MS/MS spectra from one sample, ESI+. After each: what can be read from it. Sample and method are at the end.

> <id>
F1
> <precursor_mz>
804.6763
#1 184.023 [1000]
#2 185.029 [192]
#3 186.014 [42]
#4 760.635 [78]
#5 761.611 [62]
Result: Ion formula probably C46H93NO7P+. What was isolated is the M+2 isotope of that ion. RT 1445 s.

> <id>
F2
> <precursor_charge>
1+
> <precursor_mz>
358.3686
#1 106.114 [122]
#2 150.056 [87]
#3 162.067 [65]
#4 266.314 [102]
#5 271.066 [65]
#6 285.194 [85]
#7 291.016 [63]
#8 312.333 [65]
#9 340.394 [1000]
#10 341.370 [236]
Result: Ion formula probably C22H48NO2+. RT 1445 s.

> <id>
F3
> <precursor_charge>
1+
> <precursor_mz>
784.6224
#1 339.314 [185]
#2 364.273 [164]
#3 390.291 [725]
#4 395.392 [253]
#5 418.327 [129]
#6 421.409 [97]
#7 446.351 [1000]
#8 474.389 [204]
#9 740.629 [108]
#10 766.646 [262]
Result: Ion formula probably C45H87NO7P+. RT 1447 s.

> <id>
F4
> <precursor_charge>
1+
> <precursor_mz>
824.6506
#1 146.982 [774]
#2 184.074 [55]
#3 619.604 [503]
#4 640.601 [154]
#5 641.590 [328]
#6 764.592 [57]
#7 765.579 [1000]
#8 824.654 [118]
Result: Assigned ions: 765.579 C43H83NaO7P+, 764.592 C43H84NNaO6P+, 641.590 C43H77O3+, 640.601 C41H79NNaO2+, 146.982 C2H5NaO4P+. Ion formula probably C46H92NNaO7P+. Likely class: Glycerophospholipids. Confidence 0.64. RT 1447 s.

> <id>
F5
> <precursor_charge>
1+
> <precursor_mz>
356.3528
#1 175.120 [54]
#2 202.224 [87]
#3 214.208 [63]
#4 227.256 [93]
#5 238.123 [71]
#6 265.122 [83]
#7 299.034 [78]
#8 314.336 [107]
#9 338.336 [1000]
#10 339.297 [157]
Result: Ion formula probably C22H46NO2+. Much of the strong signal is not assigned to this ion. RT 1449 s.

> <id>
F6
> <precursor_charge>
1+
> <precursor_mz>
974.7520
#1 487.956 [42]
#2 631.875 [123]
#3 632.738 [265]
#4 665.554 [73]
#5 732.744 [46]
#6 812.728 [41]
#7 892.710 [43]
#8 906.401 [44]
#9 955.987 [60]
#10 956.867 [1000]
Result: Ion formula probably C54H104NO13+. A better scan would help confirm this. Much of the strong signal is not assigned to this ion. RT 1450 s.

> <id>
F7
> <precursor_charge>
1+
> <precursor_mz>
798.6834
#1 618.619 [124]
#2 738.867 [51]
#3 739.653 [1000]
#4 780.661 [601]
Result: Ion formula probably C47H92NO8+. RT 1451 s.

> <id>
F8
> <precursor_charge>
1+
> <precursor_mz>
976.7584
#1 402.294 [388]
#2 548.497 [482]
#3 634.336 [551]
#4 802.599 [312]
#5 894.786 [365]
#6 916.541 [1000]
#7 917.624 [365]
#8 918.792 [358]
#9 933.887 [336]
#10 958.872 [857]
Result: Ion formula probably C54H104NO13+. What was isolated is the M+2 isotope of that ion. RT 1453 s.

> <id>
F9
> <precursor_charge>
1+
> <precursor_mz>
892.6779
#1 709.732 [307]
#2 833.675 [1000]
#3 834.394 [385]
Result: Ion formula C50H96NNaO8P+; adduct and structure open. A better scan would help confirm this. RT 1460 s.

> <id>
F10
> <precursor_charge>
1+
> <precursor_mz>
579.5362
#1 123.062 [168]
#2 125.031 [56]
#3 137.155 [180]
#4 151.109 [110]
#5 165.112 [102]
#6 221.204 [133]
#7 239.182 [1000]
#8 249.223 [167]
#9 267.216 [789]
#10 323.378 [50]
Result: Ion formula C37H71O4+; adduct and structure open. A better scan would help confirm this. Much of the strong signal is not assigned to this ion. RT 1461 s.

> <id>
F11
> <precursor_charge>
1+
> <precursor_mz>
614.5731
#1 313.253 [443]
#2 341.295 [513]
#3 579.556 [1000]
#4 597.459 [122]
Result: Ion formula probably C37H76NO5+. RT 1463 s.

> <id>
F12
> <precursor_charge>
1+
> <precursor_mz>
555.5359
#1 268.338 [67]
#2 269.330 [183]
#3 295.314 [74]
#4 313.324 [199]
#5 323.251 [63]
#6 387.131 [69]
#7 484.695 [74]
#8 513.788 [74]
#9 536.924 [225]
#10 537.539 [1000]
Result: Ion formula probably C35H71O4+. This ion alone may not settle the call. Much of the strong signal is not assigned to this ion. RT 1463 s.

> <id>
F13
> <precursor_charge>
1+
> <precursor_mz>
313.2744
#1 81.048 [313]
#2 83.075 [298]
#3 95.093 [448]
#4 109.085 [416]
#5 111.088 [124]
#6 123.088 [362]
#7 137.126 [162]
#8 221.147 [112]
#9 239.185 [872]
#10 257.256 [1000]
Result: Ion formula probably C19H37O3+. A better scan would help confirm this. Much of the strong signal is not assigned to this ion. RT 1463 s.

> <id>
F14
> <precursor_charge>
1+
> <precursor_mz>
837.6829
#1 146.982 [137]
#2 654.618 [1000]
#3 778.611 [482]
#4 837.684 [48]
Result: Main product ions: 778.611 C44H86NNaO6P+, 146.982 C2H5NaO4P+. Likely the lipid SM 42:1;O2 (C47H95N2O6P, [M+Na]+). Confidence 0.83. RT 1464 s.

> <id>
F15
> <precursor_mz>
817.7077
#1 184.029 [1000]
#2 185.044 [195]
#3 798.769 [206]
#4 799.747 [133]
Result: Ion formula probably C47H96N2O6P+. What was isolated is the M+2 isotope of that ion. Confidence 0.53. RT 1465 s.

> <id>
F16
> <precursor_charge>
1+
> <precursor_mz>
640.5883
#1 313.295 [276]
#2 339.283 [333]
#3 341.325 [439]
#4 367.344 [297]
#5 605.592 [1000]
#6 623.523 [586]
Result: Ion formula probably C39H78NO5+. Much of the strong signal is not assigned to this ion. RT 1465 s.

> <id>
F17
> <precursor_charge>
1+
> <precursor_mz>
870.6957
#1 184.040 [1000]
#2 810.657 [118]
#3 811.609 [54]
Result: Tentatively the lipid PC 42:2 (C50H96NO8P, [M+H]+). Confidence 0.52. RT 1466 s.

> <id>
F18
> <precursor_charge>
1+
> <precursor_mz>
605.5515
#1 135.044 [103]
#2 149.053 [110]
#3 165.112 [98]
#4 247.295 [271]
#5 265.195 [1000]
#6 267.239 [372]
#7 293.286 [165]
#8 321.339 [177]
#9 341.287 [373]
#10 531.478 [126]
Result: Fragments: 531.478 C35H63O3+, 265.195 C20H25+, 165.112 C7H17O4+, 135.044 C8H7O2+. Ion formula probably C39H73O4+. RT 1467 s.

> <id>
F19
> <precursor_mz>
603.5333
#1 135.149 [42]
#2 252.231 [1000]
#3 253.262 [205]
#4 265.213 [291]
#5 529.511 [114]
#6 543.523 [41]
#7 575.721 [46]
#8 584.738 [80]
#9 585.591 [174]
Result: Ion formula probably C37H72NaO4+. This ion alone may not settle the call. RT 1473 s.

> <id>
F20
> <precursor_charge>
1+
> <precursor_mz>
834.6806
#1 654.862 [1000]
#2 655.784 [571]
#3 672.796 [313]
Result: Ion formula C48H93NNaO8+; adduct and structure open. This ion alone may not settle the call. RT 1475 s.

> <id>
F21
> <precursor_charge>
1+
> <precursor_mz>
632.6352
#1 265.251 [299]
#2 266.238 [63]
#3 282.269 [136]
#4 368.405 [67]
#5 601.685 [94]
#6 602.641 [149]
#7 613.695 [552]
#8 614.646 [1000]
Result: Ion formula C42H82NO2+; adduct and structure open. A better scan would help confirm this. Much of the strong signal is not assigned to this ion. RT 1476 s.

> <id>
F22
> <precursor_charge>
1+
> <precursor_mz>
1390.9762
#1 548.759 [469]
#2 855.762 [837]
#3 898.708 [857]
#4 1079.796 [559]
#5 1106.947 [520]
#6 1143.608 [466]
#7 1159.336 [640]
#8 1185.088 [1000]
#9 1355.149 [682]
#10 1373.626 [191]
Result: Ion formula probably C75H142NO17P2+. A better scan would help confirm this. RT 1480 s.

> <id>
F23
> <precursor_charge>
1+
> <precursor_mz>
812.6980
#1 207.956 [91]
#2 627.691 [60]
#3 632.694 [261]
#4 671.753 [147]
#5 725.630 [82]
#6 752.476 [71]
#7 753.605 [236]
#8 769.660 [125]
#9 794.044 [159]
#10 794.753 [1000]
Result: Ion formula C48H94NO8+; adduct and structure open. A better scan would help confirm this. Much of the strong signal is not assigned to this ion. RT 1484 s.

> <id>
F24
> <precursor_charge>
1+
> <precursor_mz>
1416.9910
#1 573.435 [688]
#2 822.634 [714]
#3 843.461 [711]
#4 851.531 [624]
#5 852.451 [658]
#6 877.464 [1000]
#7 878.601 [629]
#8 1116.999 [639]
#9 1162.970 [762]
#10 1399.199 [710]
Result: Ion formula probably C77H144NO17P2+. Much of the strong signal is not assigned to this ion. RT 1484 s.

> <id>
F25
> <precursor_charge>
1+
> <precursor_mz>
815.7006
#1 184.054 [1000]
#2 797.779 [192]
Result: Ion formula probably C47H96N2O6P+. RT 1486 s.

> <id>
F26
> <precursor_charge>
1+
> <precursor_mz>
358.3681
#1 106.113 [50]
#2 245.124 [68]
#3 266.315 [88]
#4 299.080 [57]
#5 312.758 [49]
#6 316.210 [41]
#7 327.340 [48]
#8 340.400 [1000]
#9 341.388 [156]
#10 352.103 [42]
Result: Ion formula probably C22H48NO2+. Much of the strong signal is not assigned to this ion. RT 1487 s.

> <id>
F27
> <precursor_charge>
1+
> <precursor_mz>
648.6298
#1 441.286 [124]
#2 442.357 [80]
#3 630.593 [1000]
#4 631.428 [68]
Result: Ion formula probably C42H82NO3+. RT 1488 s.

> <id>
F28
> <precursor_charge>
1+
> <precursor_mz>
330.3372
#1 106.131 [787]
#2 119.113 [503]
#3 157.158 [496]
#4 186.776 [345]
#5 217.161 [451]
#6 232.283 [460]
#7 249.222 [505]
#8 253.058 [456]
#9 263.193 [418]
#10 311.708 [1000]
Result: Ion formula C20H44NO2+; adduct and structure open. Much of the strong signal is not assigned to this ion. RT 1490 s.

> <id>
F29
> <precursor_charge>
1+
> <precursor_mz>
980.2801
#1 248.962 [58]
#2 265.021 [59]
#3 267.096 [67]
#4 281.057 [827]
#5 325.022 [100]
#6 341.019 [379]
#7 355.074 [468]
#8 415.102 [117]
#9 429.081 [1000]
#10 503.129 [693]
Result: Reads as siloxane background ion. A better scan would help confirm this. Confidence 0.93. RT 1491 s.

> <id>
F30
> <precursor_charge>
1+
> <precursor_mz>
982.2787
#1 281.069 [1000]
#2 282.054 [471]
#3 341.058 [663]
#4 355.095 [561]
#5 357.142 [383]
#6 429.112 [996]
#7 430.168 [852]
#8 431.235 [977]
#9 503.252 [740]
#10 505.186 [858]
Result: Reads as siloxane background ion. A better scan would help confirm this. Confidence 0.93. RT 1492 s.

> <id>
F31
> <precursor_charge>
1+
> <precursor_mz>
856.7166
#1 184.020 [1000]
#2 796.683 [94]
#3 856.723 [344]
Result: Ion formula probably C50H99NO7P+. A better scan would help confirm this. Much of the strong signal is not assigned to this ion. RT 1495 s.

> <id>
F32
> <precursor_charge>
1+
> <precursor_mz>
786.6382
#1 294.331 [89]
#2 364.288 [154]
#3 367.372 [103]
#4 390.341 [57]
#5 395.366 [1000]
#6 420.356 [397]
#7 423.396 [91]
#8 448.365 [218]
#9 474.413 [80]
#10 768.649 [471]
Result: Ion formula C45H89NO7P+; adduct and structure open. A better scan would help confirm this. RT 1496 s.

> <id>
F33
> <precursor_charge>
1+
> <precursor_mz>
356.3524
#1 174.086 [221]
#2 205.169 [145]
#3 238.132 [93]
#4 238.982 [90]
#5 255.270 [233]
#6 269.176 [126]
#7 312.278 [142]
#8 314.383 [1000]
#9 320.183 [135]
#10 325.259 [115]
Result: Ion formula probably C22H46NO2+. Much of the strong signal is not assigned to this ion. RT 1497 s.

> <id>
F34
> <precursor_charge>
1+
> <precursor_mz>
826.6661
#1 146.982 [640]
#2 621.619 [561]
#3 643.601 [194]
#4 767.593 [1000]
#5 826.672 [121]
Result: Fragments: 767.593 C43H85NaO7P+, 621.619 C41H81O3+, 146.982 C2H5NaO4P+. Ion C46H94NNaO7P+, likely [M+Na]+ of C46H94NO7P; structure open. Likely class: Glycerophospholipids. Confidence 0.78. RT 1497 s.

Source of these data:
Species: Homo sapiens
Instrument: LTQ Orbitrap Velos
Strain: HEK293T
Material: cells
Time: 48 h
Data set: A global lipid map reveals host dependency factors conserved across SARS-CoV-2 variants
